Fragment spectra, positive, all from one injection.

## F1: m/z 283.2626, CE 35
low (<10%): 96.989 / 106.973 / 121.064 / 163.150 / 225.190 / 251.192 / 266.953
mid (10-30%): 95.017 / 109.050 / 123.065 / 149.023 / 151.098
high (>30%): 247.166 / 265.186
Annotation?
Ion formula probably C18H35O2+. This scan alone may not settle the call. Some main peaks are unassigned, so the spectrum may be mixed. Retention 61.0 min.

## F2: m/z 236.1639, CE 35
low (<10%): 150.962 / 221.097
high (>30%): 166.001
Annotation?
Ion formula probably C14H22NO2+. This scan alone may not settle the call. Some main peaks are unassigned, so the spectrum may be mixed. The spectrum may be mixed. Retention 61.7 min.

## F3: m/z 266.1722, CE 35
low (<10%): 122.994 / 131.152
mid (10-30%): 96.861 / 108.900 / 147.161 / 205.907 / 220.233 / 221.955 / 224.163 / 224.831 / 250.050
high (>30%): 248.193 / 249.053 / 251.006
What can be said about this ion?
Ion formula probably C13H25NNaO3+. This ion alone may not settle the call. Some main peaks are unassigned, so the spectrum may be mixed. The spectrum may be mixed. Retention 62.4 min.

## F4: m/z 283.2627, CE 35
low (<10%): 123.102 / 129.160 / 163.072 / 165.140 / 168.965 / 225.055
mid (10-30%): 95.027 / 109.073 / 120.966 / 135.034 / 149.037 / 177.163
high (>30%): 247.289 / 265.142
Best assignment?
Ion formula probably C18H35O2+. Some main peaks are unassigned, so the spectrum may be mixed. Retention 62.4 min.

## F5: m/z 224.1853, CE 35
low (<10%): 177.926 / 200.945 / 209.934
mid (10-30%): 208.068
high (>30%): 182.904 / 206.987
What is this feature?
Reads as siloxane background ion. This scan alone may not settle the call. Confidence 0.93. The spectrum may be mixed. Retention 64.3 min.

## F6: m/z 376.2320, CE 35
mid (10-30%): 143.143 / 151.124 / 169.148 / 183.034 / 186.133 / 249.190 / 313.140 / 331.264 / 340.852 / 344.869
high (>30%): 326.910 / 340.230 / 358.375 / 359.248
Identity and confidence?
No confident formula. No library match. The spectrum may be mixed. Retention 64.6 min.

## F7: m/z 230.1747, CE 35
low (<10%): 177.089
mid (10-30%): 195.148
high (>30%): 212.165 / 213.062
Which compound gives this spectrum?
Ion formula probably C12H24NO3+. Some main peaks are unassigned, so the spectrum may be mixed. Retention 64.6 min.

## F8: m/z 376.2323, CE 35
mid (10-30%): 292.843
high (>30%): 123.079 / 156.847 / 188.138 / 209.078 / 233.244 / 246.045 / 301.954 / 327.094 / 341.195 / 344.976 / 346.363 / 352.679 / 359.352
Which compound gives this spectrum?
Precursor loses H2O + NH3 to 341.195. No confident formula. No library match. The spectrum may be mixed. Retention 66.2 min.

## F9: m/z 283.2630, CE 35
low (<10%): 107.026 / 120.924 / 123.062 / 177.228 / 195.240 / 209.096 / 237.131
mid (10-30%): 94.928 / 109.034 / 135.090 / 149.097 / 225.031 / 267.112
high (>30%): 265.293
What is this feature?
Ion formula probably C18H35O2+. Some main peaks are unassigned, so the spectrum may be mixed. Retention 66.2 min.

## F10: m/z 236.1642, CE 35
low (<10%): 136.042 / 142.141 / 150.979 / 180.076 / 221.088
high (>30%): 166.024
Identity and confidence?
Ion formula probably C14H22NO2+. Some main peaks are unassigned, so the spectrum may be mixed. Retention 66.8 min.

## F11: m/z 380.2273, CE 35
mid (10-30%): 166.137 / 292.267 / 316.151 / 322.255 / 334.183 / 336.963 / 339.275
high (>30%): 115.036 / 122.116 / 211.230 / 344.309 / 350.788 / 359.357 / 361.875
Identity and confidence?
No confident formula. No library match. Retention 66.8 min.

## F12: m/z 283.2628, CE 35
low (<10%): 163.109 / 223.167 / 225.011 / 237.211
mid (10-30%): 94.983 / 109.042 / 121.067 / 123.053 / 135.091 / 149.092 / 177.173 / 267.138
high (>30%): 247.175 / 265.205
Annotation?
Ion formula probably C18H35O2+. Some main peaks are unassigned, so the spectrum may be mixed. Retention 66.9 min.

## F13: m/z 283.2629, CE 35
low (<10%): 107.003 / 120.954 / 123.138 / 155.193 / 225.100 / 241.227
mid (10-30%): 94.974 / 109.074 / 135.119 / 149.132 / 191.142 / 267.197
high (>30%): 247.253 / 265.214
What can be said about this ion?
Ion formula probably C18H35O2+. Some main peaks are unassigned, so the spectrum may be mixed. Retention 68.4 min.

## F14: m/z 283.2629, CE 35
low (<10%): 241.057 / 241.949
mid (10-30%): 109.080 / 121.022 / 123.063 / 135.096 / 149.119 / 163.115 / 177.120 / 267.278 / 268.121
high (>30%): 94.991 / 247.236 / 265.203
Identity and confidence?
Ion formula probably C18H35O2+. Some main peaks are unassigned, so the spectrum may be mixed. Retention 69.4 min.

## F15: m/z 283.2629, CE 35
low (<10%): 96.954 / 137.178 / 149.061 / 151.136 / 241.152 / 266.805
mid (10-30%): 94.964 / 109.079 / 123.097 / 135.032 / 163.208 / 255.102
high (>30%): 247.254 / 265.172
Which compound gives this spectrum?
Ion formula probably C18H35O2+. Some main peaks are unassigned, so the spectrum may be mixed. Retention 70.2 min.

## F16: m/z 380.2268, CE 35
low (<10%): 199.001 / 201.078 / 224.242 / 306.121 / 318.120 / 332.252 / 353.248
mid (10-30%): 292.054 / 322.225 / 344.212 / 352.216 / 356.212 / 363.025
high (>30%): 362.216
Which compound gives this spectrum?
Precursor loses H2O to 362.216. Tentative formulas, best first: C17H34NO8+ (24% of fragment height). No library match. Retention 70.9 min.

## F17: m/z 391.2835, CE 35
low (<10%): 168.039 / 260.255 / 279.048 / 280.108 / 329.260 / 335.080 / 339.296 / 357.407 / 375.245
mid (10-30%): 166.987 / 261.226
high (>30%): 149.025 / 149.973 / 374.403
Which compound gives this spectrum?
Ion formula probably C24H39O4+. This scan alone may not settle the call. Some main peaks are unassigned, so the spectrum may be mixed. Retention 71.0 min.

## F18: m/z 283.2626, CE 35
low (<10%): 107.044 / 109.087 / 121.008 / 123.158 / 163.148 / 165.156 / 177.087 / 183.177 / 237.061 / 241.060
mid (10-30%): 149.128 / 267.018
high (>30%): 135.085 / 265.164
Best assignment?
No confident formula. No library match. Retention 71.6 min.

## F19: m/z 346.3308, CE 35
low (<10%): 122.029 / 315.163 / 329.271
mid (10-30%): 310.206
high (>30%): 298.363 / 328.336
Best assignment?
Ion formula probably C20H44NO3+. Some main peaks are unassigned, so the spectrum may be mixed. Retention 73.6 min.

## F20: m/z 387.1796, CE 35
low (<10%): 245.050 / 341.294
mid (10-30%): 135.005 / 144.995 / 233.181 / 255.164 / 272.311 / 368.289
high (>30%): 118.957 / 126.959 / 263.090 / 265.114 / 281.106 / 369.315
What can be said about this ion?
Ion formula probably C22H27O6+. This spectrum alone may not be enough to confirm it. Some main peaks are unassigned, so the spectrum may be mixed. Retention 74.5 min.

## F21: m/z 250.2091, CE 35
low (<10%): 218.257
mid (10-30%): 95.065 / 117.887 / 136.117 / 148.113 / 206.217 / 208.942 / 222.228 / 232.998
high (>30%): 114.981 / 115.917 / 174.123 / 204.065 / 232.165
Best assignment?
No confident formula. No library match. Retention 75.2 min.

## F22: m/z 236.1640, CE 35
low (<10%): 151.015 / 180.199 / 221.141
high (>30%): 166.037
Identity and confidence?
Ion formula probably C14H22NO2+. Some main peaks are unassigned, so the spectrum may be mixed. Retention 75.5 min.

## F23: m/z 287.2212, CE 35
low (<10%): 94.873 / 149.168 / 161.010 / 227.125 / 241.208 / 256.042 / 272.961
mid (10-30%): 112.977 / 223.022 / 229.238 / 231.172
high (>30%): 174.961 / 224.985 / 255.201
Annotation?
Ion formula probably C16H31O4+. This scan alone may not settle the call. Some main peaks are unassigned, so the spectrum may be mixed. Retention 75.7 min.

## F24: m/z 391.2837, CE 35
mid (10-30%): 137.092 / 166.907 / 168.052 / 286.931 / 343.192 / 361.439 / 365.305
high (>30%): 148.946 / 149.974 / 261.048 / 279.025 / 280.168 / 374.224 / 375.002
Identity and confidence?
Ion formula probably C24H39O4+. Some main peaks are unassigned, so the spectrum may be mixed. Retention 75.9 min.

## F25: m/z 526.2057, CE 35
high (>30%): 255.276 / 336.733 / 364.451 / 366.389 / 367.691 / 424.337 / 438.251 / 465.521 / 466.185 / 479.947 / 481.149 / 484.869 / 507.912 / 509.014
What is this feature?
Precursor loses C2H7N to 481.149, C2H4O2 to 466.185. No confident formula. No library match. The spectrum may be mixed. Retention 76.2 min.

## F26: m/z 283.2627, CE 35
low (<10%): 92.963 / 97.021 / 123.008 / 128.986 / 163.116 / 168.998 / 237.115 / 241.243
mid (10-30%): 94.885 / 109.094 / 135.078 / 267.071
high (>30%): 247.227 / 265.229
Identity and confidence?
Ion formula probably C18H35O2+. Some main peaks are unassigned, so the spectrum may be mixed. Retention 76.3 min.

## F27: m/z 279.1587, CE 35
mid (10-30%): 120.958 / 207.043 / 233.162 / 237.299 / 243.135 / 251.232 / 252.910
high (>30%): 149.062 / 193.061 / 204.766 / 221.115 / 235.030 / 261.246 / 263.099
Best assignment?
Ion formula probably C16H23O4+. This spectrum alone may not be enough to confirm it. Some main peaks are unassigned, so the spectrum may be mixed. Retention 76.3 min.

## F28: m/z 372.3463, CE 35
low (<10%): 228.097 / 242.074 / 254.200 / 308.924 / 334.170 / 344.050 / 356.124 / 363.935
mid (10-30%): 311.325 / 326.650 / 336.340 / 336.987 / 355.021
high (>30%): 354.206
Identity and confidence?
Ion formula probably C22H46NO3+. This scan alone may not settle the call. Some main peaks are unassigned, so the spectrum may be mixed. Retention 76.8 min.

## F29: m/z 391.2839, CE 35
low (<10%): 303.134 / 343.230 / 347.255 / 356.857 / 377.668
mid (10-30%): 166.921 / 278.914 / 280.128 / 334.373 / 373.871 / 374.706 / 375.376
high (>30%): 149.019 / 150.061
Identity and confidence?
Ion formula probably C24H39O4+. Some main peaks are unassigned, so the spectrum may be mixed. Retention 76.9 min.

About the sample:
Instrument: LTQ-FT (Thermo Fisher Scientific)
Sample: blank or medium control
Data set: LC-MS analysis of parsley
